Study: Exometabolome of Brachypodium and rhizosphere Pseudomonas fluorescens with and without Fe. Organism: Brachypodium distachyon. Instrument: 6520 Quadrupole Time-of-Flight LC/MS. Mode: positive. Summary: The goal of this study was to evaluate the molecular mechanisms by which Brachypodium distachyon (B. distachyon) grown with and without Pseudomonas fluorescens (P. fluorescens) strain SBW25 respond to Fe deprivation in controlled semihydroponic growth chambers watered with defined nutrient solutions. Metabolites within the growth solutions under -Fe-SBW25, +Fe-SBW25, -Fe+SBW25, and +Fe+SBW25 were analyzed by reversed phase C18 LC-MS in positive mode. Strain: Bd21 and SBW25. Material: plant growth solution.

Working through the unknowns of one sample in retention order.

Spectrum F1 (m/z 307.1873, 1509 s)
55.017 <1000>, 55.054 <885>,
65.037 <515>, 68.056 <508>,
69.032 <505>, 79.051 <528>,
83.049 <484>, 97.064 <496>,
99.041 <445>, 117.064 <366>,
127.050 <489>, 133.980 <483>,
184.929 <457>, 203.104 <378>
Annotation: Likely formula C18H26O4 ([M+H]+, ion C18H27O4+). Much of the strong signal is not assigned to this ion.

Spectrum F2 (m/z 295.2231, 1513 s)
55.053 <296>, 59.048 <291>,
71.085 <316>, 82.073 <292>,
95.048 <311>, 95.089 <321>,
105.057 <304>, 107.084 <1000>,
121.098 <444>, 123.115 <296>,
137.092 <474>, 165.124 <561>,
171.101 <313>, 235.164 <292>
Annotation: Best ion formula, uncertain: C18H31O3+. Much of the strong signal is not assigned to this ion.

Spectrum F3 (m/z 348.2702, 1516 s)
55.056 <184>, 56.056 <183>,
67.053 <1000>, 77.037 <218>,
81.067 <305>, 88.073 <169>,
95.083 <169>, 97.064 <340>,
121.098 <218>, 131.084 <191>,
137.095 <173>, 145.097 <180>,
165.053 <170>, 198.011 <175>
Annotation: Fragments with one fitting formula: 131.084 C10H11+, 97.064 C6H9O+, 67.053 C5H7+. Formula: undetermined. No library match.

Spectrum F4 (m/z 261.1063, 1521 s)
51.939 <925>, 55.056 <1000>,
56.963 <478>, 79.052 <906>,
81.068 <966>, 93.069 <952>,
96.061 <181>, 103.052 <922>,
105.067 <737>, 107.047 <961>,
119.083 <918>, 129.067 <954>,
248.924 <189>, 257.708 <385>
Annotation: Fragments with one fitting formula: 93.069 C7H9+. Formula: undetermined. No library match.

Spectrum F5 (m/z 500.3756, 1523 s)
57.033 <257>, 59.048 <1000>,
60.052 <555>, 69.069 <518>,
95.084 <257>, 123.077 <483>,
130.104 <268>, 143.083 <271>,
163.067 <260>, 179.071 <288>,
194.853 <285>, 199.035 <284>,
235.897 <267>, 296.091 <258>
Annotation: Ion formula C24H54NO9+; adduct and structure open. This scan alone may not settle the call. Much of the strong signal is not assigned to this ion.

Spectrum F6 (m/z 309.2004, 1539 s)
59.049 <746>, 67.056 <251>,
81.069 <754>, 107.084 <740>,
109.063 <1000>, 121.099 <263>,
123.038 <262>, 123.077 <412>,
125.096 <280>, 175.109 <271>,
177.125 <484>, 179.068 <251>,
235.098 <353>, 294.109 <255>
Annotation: Fragments with one fitting formula: 107.084 C8H11+, 81.069 C6H9+, 59.049 C3H7O+. Formula: undetermined. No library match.

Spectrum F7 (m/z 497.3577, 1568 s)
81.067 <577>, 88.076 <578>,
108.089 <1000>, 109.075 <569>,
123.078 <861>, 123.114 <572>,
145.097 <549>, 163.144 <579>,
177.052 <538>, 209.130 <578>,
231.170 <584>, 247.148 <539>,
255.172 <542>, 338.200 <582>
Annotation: Best ion formula, uncertain: C32H49O4+. This scan alone may not settle the call. Much of the strong signal is not assigned to this ion.

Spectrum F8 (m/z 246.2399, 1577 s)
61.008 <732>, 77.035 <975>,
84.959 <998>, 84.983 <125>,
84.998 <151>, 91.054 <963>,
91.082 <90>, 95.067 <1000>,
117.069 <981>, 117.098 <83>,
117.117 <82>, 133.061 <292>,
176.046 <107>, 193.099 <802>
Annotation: Best ion formula, uncertain: C14H32NO2+. This scan alone may not settle the call. Much of the strong signal is not assigned to this ion.

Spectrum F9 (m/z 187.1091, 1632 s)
51.023 <121> "C4H3+", 53.038 <240> "C4H5+",
64.005 <54>, 77.037 <1000> "C6H5+",
77.075 <43>, 81.072 <132>,
81.106 <21>, 95.048 <122> "C6H7O+",
105.038 <117>, 115.053 <245> "C9H7+",
117.067 <120>, 128.059 <132>
Annotation: Likely formula C13H14O ([M+H]+, ion C13H15O+). This scan alone may not settle the call. Estimated probability 0.72.

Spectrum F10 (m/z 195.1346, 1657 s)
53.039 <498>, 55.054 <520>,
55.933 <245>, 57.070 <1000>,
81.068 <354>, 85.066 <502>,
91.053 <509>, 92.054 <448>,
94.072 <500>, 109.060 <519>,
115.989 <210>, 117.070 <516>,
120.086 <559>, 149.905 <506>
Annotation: Fragments with one fitting formula: 57.070 C4H9+, 55.054 C4H7+. Formula: undetermined. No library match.

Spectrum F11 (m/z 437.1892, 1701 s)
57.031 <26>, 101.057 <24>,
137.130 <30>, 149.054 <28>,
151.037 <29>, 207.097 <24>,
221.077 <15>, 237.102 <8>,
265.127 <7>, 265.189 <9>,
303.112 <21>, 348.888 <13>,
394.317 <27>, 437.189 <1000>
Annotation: Best ion formula, uncertain: C24H30NaO6+. This scan alone may not settle the call.

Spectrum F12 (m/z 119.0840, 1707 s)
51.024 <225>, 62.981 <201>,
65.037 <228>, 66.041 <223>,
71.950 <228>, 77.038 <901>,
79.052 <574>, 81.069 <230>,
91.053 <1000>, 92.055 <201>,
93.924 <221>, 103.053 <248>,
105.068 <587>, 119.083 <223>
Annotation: Best ion formula, uncertain: C9H11+.

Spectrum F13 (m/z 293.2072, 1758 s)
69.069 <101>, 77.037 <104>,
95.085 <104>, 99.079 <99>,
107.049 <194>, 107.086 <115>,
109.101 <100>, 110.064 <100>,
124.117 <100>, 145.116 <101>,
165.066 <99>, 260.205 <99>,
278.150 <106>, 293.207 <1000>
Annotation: Ion formula C18H29O3+; adduct and structure open. This scan alone may not settle the call.

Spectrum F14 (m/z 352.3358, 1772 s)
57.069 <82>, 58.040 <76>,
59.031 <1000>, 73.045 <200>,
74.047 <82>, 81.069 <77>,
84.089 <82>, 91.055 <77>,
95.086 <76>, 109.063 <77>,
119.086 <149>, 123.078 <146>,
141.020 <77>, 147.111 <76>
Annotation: Fragments with one fitting formula: 147.111 C6H15N2O2+, 95.086 C7H11+, 81.069 C6H9+, 57.069 C4H9+. Formula: undetermined. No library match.

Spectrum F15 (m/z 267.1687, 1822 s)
57.068 <123>, 67.052 <82>,
69.033 <64> "C4H5O+", 69.069 <68> "C5H9+",
81.067 <65>, 95.084 <64> "C7H11+",
97.099 <65>, 98.982 <1000> "H4O4P+",
99.991 <68>, 139.072 <159>,
149.095 <62> "C10H13O+", 156.092 <67>,
163.071 <64>, 252.104 <63>
Annotation: Best ion formula, uncertain: C12H28O4P+. Estimated probability 0.50.
